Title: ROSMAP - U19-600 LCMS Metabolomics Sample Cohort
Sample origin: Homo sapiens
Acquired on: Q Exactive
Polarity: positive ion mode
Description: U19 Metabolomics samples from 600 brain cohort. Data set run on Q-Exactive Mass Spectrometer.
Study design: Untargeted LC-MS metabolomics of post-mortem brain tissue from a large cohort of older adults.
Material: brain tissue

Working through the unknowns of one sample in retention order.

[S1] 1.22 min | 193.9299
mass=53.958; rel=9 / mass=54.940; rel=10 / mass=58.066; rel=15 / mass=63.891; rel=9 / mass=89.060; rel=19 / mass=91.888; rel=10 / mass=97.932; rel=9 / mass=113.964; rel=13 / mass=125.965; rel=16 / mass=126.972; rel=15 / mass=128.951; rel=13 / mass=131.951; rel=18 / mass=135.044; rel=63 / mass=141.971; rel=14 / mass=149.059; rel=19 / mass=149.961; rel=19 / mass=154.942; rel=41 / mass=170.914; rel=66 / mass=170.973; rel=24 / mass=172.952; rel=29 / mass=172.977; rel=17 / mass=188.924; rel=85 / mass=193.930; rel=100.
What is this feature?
Reads as inorganic or metal-containing ion.

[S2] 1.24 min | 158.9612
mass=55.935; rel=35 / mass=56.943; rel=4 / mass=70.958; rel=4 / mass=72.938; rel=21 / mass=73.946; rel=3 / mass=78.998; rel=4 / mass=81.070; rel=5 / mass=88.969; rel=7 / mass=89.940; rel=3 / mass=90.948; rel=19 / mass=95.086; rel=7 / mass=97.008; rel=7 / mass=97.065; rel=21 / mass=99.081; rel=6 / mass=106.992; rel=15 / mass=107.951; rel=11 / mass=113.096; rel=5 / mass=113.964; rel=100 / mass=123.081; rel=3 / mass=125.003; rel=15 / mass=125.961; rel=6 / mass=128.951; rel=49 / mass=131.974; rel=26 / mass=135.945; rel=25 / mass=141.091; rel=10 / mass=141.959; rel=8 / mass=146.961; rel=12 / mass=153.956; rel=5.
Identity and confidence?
Reads as inorganic or metal-containing ion.

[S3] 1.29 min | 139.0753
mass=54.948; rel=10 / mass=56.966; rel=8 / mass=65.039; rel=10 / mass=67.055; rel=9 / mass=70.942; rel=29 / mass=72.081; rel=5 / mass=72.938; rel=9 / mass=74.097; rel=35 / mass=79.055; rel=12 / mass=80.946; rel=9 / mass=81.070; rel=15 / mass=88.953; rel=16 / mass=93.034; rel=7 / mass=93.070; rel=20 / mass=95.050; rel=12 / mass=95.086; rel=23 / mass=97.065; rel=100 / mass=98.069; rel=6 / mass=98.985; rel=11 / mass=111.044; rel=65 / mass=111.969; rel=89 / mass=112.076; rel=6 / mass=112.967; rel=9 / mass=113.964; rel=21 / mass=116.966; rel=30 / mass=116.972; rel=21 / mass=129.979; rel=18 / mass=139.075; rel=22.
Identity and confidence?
Composition C8H11O2+; not identified further. Another ion of the same compound would help confirm this.

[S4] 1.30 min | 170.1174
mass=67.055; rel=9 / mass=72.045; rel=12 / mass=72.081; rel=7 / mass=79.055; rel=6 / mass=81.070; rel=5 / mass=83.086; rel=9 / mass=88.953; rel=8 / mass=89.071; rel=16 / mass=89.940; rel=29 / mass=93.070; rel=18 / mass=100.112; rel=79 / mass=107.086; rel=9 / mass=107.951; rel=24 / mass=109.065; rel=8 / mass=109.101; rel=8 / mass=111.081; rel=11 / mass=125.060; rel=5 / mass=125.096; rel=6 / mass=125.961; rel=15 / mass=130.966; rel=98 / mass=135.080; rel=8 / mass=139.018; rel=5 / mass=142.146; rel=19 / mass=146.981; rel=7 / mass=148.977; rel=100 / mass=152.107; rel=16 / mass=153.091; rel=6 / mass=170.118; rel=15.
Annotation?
Tentative composition C9H16NO2+. Much of the strong signal is not assigned to this ion.

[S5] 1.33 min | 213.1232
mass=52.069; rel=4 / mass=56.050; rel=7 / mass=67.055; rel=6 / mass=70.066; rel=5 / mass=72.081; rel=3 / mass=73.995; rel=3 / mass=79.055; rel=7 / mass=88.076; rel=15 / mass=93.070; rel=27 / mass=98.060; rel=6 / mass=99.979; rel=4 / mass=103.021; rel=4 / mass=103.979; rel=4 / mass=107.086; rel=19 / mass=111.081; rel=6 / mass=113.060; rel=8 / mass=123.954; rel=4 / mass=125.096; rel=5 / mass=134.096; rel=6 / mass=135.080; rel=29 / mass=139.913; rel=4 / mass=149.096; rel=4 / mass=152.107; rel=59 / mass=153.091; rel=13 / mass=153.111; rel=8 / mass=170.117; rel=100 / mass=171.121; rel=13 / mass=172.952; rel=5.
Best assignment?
C10H17N2O3+; most likely C10H16N2O3 as [M+H]+. No structure assigned.
Assigned peaks: 56.050 C3H6N+ | 67.055 C5H7+ | 70.066 C4H8N+ | 79.055 C6H7+ | 88.076 C4H10NO+ | 93.070 C7H9+ | 98.060 C5H8NO+ | 107.086 C8H11+ | 111.081 C7H11O+ | 113.060 C6H9O2+ | 125.096 C8H13O+ (loss of C2H4N2O2) | 134.096 C9H12N+ (loss of CH5NO3) | 135.080 C9H11O+ (loss of CH6N2O2) | 152.107 C9H14NO+ (loss of CH3NO2) | 153.091 C9H13O2+ (loss of CH4N2O) | 170.117 C9H16NO2+ (loss of HNCO)

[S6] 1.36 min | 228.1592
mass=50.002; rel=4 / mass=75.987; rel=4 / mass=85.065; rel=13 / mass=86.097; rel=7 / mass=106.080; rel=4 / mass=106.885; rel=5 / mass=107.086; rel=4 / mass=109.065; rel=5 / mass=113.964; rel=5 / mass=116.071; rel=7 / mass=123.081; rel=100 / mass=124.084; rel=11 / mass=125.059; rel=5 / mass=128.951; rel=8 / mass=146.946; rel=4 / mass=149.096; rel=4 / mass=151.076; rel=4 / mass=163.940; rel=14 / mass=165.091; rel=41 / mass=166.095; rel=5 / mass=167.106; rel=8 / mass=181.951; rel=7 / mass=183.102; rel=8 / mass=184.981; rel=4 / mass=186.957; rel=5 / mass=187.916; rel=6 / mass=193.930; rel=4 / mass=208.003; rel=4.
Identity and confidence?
C12H22NO3+; most likely C12H18O3 as [M+NH4]+. No structure assigned.
Assigned peaks: 85.065 C5H9O+ | 107.086 C8H11+ | 109.065 C7H9O+ | 123.081 C8H11O+ | 125.059 C7H9O2+ | 149.096 C10H13O+ (loss of C2H9NO2) | 151.076 C9H11O2+ (loss of C3H11NO) | 165.091 C10H13O2+ (loss of C2H9NO) | 167.106 C10H15O2+ (loss of C2H7NO) | 183.102 C10H15O3+ (loss of C2H7N)

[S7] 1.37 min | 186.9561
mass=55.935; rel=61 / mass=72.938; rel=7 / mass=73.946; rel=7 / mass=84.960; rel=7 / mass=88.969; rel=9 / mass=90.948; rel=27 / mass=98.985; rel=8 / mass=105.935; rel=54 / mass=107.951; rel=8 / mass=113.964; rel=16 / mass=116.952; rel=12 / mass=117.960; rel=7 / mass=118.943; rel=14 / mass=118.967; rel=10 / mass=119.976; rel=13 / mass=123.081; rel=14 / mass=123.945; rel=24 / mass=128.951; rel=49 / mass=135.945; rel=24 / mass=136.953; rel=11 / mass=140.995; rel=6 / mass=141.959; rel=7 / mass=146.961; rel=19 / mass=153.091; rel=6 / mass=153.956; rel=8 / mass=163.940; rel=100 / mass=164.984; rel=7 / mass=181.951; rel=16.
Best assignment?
Reads as inorganic or metal-containing ion.

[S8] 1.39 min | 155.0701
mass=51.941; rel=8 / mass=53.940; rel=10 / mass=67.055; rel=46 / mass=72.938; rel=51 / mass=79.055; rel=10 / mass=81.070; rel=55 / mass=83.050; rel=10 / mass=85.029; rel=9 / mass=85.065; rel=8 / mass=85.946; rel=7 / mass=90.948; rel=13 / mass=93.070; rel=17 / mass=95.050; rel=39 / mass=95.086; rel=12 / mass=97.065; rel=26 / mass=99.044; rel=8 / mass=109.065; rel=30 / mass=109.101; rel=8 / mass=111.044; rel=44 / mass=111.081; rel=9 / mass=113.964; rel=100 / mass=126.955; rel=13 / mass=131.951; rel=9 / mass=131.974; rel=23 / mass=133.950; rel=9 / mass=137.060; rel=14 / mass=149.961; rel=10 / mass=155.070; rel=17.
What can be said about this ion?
Composition C8H11O3+; not identified further.
Assigned peaks: 67.055 C5H7+ (loss of C3H4O3) | 79.055 C6H7+ (loss of C2H4O3) | 81.070 C6H9+ (loss of C2H2O3) | 83.050 C5H7O+ (loss of C3H4O2) | 85.029 C4H5O2+ (loss of C4H6O) | 85.065 C5H9O+ (loss of C3H2O2) | 93.070 C7H9+ (loss of CH2O3) | 95.050 C6H7O+ (loss of C2H4O2) | 97.065 C6H9O+ (loss of C2H2O2) | 99.044 C5H7O2+ (loss of C3H4O) | 109.065 C7H9O+ (loss of CH2O2) | 111.044 C6H7O2+ (loss of C2H4O) | 111.081 C7H11O+ (loss of CO2) | 137.060 C8H9O2+ (loss of H2O) | 155.070 precursor

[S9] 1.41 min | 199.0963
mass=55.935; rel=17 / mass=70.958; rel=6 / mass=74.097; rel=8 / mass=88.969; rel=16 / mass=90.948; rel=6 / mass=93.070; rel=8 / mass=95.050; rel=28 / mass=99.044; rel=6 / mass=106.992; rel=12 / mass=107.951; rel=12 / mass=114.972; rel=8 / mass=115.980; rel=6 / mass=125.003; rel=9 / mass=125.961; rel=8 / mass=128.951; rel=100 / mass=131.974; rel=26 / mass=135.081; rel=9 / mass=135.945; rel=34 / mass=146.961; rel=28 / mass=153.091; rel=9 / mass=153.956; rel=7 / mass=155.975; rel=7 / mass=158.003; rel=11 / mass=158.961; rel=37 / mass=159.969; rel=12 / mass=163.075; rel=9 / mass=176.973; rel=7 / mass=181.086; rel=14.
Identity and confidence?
Composition C10H15O4+; not identified further. A better scan would help confirm this. Much of the strong signal is not assigned to this ion.

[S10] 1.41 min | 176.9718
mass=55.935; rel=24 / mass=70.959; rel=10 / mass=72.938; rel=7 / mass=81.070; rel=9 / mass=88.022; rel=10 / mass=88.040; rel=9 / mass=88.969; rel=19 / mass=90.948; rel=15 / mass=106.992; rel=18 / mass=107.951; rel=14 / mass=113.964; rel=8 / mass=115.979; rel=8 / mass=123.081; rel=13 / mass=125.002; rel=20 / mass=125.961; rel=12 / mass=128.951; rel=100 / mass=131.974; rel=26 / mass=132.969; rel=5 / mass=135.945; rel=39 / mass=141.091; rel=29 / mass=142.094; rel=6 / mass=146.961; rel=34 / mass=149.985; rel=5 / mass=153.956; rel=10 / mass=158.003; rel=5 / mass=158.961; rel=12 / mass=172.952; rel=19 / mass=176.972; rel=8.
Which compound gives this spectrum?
Likely iron adduct ion: FeC3H7NO4+.

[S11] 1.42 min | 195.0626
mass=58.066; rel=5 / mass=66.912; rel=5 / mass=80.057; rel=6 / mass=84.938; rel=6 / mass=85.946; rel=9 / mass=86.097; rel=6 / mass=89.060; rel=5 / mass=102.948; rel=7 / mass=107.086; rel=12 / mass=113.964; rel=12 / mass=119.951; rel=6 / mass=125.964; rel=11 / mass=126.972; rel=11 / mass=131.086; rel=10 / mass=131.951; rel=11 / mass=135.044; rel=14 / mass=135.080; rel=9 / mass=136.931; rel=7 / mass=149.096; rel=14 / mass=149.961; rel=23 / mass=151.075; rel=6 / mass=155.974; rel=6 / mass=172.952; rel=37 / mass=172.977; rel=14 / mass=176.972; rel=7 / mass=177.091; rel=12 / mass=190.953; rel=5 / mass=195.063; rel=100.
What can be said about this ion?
Small ions: 89.060 C4H9O2+.

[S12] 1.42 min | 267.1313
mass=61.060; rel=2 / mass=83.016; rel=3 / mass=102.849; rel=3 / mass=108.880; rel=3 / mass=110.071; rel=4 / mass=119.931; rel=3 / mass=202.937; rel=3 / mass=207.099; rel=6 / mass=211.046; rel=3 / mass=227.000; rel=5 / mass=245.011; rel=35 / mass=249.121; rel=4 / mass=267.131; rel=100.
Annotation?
Neutral losses: H2O to 249.121. Small ions: 110.071 C5H8N3+.

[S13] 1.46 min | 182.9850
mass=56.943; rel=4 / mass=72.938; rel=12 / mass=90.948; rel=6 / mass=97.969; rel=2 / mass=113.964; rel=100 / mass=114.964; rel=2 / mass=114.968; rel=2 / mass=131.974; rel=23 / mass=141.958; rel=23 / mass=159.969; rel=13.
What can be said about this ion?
Reads as inorganic or metal-containing ion.

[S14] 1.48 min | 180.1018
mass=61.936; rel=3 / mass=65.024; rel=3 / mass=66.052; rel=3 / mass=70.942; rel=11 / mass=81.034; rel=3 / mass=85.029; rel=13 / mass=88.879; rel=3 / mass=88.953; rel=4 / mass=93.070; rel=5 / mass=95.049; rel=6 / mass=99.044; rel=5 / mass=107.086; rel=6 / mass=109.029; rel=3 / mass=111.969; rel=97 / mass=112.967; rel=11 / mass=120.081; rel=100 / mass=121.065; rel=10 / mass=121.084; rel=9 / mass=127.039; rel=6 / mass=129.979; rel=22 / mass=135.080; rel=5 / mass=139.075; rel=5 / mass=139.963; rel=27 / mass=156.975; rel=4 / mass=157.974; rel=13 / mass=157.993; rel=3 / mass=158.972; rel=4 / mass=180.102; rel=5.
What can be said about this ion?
Best structure, with high confidence: Methyl l-phenylalaninate, COC(=O)C(N)Cc1ccccc1 (C10H13NO2, [M+H]+). Much of the strong signal is not assigned to this ion.

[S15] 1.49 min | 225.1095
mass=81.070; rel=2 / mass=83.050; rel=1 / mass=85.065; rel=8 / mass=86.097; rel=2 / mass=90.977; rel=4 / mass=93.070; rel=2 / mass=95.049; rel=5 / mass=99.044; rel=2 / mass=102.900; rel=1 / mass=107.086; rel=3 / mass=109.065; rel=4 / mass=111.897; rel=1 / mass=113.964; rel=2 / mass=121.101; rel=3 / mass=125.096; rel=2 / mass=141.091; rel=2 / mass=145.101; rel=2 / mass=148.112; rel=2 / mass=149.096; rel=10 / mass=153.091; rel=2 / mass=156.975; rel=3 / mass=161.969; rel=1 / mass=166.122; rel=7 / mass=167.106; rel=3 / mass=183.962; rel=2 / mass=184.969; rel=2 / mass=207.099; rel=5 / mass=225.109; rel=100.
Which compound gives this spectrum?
Neutral losses: H2O to 207.099. Small ions: 148.112 C10H14N+, 141.091 C8H13O2+, 125.096 C8H13O+, 99.044 C5H7O2+, 85.065 C5H9O+, 83.050 C5H7O+, 81.070 C6H9+.

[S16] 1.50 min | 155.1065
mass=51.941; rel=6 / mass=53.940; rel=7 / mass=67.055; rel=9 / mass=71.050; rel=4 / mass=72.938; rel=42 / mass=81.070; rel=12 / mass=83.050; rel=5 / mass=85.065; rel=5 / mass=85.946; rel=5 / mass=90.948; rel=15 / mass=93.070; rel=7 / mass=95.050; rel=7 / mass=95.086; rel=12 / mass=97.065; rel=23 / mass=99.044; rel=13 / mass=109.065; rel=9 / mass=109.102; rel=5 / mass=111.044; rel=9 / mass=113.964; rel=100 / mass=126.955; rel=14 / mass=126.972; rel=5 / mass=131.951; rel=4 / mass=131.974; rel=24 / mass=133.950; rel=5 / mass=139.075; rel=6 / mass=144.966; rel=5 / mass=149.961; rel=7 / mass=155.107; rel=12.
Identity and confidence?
C9H15O2+; most likely C9H14O2 as [M+H]+. No structure assigned. Much of the strong signal is not assigned to this ion.

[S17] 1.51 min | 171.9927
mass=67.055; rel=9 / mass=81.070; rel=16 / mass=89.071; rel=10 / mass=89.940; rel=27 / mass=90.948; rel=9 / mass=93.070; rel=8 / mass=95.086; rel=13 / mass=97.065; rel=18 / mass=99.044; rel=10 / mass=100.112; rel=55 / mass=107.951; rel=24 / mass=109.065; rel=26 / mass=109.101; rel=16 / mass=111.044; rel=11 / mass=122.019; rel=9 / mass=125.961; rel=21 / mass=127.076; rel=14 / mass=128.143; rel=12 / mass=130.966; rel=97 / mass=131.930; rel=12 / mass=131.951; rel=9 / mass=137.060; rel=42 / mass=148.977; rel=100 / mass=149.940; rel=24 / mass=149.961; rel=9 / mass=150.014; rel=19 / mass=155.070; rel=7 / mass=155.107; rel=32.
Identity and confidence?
Likely iron adduct ion: FeC4H8N2O2+.

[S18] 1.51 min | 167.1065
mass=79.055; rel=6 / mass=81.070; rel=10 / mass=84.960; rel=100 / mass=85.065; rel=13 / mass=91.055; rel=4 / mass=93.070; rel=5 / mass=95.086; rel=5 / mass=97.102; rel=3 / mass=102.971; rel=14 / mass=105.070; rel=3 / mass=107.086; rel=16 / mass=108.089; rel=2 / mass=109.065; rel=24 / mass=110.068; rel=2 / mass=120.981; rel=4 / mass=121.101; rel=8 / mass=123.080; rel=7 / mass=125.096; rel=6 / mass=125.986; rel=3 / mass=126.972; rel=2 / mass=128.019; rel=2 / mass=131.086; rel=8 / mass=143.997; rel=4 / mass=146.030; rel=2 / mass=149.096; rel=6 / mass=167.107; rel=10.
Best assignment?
C10H15O2+; most likely C10H14O2 as [M+H]+. No structure assigned. Much of the strong signal is not assigned to this ion.

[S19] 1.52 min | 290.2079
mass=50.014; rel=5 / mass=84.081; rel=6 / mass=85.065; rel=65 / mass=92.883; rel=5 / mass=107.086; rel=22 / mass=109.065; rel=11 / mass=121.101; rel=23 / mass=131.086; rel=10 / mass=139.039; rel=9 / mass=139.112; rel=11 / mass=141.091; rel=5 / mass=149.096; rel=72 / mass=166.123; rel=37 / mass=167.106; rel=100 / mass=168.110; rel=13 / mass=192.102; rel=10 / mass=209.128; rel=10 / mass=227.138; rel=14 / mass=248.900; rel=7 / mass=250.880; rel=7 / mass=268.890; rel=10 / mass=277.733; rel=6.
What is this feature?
Small ions: 166.123 C10H16NO+, 141.091 C8H13O2+, 139.112 C9H15O+, 121.101 C9H13+, 109.065 C7H9O+, 107.086 C8H11+, 85.065 C5H9O+, 84.081 C5H10N+.
